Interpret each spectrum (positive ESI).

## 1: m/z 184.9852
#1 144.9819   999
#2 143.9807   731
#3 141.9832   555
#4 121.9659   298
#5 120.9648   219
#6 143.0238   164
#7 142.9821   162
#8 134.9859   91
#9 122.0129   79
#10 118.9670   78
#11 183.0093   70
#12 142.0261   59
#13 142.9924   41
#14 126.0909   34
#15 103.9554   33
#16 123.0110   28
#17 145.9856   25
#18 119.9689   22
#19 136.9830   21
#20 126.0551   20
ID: Likely inorganic or metal-containing ion. Retention 174 s.

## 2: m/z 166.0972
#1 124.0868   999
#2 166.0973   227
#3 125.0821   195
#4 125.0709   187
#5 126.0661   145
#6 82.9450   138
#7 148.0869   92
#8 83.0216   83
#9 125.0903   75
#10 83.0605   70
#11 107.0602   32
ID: Likely formula C8H11N3O ([M+H]+, ion C8H12N3O+). Retention 170 s.
Annotated peaks: m/z 83.0605 C4H7N2+ (C4H5NO lost); m/z 124.0868 C6H10N3+ (C2H2O lost); m/z 125.0709 C6H9N2O+ (C2H3N lost); m/z 126.0661 C5H8N3O+ (C3H4 lost); m/z 148.0869 C8H10N3+ (H2O lost); m/z 166.0973 precursor
Chance of each structure for C8H11N3O [M+H]+: N-(2,5-dimethylpyrimidin-4-yl)acetamide, CC(=O)Nc1nc(C)ncc1C (in silico): 9%; CC(=O)Nc1cnc(C)nc1C (in silico): 4%; CC(=O)Nc1nc(C)cnc1C (in silico): 4%; none of these: 83%

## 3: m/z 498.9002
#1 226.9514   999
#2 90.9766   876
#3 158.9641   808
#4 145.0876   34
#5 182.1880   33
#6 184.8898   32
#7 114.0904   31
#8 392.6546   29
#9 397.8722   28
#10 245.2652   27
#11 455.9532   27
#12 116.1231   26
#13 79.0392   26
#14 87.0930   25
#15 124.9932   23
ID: Likely salt cluster ion: C7H3O10F6Na6+. Retention 163 s.

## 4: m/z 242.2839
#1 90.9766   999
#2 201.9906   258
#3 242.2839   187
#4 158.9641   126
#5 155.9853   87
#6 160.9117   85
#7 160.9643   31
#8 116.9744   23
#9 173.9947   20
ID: Tentative composition C16H36N+. Much of the strong signal is not assigned to this ion. Retention 160 s.

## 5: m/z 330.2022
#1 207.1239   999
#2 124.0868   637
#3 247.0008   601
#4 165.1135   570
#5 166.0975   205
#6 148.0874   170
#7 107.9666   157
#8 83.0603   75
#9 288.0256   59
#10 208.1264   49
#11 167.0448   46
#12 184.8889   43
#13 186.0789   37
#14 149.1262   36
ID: No formula scored well. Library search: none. Retention 162 s.

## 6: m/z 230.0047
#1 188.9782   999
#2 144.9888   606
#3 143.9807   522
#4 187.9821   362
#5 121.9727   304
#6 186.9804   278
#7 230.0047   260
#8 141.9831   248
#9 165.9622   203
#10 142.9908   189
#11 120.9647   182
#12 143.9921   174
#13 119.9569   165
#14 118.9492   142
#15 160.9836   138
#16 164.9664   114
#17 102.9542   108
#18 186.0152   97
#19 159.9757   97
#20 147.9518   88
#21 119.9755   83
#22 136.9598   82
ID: Likely inorganic or metal-containing ion. Retention 174 s.

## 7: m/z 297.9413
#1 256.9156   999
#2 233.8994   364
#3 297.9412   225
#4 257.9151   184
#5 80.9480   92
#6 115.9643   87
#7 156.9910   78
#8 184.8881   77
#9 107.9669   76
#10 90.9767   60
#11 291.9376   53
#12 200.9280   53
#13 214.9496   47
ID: Likely inorganic or metal-containing ion. Retention 173 s.

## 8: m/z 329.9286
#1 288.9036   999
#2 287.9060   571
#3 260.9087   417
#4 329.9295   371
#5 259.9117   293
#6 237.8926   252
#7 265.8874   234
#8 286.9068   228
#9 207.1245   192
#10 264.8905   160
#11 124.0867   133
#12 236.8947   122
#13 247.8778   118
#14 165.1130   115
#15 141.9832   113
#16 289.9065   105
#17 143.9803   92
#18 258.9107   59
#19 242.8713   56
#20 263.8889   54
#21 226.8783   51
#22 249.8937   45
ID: Likely inorganic or metal-containing ion. Retention 175 s.

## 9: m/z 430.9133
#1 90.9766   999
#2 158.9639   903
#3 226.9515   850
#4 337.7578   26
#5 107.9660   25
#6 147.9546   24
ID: Likely salt cluster ion: C6H6O12Na7+. Retention 170 s.

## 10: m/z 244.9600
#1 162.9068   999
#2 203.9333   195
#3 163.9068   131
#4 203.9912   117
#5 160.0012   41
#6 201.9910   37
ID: Likely inorganic or metal-containing ion. Retention 151 s.

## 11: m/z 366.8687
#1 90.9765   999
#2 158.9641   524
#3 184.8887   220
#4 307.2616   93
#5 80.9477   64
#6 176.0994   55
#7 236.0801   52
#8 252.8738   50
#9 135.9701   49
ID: Likely inorganic or metal-containing ion. Retention 164 s.

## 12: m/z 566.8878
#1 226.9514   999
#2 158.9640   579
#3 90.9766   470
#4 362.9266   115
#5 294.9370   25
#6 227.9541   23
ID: Likely inorganic or metal-containing ion. Retention 165 s.

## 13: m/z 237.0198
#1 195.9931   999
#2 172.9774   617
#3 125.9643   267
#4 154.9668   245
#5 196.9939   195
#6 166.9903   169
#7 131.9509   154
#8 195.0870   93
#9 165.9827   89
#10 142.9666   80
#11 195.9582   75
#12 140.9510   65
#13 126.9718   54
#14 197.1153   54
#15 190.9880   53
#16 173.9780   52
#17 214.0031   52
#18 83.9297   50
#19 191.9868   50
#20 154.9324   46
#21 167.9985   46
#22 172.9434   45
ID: Likely inorganic or metal-containing ion. Retention 128 s.

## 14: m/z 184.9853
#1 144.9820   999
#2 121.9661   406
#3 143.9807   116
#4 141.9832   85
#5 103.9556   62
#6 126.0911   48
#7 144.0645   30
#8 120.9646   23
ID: Likely inorganic or metal-containing ion. Retention 131 s.

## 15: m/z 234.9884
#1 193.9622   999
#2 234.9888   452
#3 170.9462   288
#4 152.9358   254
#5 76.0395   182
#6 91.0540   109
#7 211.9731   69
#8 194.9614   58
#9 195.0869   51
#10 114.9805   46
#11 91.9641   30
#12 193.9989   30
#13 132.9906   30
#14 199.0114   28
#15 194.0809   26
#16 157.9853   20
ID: Likely inorganic or metal-containing ion. Retention 175 s.

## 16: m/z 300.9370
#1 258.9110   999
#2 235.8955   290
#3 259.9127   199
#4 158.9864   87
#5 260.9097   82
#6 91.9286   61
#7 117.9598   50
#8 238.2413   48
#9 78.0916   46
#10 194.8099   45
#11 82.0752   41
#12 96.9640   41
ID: Likely inorganic or metal-containing ion. Retention 175 s.

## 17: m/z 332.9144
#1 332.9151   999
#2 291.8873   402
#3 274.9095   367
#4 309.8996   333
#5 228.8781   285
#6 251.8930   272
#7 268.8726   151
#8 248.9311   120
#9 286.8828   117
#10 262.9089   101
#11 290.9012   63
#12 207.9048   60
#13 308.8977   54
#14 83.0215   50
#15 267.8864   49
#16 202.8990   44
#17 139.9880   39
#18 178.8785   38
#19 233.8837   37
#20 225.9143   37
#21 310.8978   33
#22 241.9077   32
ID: Likely inorganic or metal-containing ion. Retention 175 s.

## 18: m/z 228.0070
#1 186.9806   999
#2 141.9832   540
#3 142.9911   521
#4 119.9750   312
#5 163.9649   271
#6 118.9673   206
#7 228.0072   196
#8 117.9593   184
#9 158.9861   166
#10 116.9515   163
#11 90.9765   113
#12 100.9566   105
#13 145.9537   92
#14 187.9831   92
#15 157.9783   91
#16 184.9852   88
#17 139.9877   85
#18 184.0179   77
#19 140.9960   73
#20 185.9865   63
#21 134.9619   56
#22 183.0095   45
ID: Likely inorganic or metal-containing ion. Retention 137 s.

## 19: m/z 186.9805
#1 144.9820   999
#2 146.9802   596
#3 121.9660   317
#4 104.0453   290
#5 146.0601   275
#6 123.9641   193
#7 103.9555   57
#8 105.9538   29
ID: Likely inorganic or metal-containing ion. Retention 143 s.

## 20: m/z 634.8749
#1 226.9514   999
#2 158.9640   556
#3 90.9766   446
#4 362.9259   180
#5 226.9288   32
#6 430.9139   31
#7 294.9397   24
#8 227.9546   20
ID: Likely inorganic or metal-containing ion. Retention 166 s.

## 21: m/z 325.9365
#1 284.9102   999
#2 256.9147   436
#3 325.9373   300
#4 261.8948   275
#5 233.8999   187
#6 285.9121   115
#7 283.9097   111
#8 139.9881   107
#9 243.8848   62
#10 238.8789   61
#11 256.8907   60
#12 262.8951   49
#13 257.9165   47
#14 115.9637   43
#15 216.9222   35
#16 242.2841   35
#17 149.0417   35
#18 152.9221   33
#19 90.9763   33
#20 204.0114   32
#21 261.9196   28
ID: Likely inorganic or metal-containing ion. Retention 134 s.

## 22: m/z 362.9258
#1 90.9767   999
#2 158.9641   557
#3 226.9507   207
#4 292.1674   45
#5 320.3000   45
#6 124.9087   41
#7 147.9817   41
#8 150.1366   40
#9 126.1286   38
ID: Likely inorganic or metal-containing ion. Retention 162 s.

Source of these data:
Mass spectrometer: Q Exactive
Study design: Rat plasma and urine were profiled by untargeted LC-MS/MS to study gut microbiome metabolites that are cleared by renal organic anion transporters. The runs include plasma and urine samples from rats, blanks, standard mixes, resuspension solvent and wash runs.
Method: C18 RP-UHPLC, Q Exactive, positive mode
Run type: blank
